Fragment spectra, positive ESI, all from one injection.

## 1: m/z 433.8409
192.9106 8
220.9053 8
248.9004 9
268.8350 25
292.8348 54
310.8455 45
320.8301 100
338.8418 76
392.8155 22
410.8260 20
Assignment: Reads as inorganic or metal-containing ion. Estimated probability 0.80. tR 12.1 min.

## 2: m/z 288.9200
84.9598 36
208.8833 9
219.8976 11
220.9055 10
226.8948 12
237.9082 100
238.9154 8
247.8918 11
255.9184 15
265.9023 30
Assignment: Reads as inorganic or metal-containing ion. Estimated probability 0.80. tR 12.1 min.

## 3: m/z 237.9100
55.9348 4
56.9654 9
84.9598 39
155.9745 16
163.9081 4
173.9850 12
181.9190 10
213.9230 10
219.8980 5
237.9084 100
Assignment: Reads as inorganic or metal-containing ion. Estimated probability 0.80. tR 12.1 min.

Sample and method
Mass spectrometer: Q Exactive
Study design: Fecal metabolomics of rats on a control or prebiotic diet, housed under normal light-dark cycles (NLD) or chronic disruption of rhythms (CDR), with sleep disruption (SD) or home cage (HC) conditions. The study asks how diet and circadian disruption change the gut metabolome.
Run type: blank
Dataset: ONR Primary - Rat - fecal
Tags: ONR, Stool, metabolomics, sleep, GNPS
MassIVE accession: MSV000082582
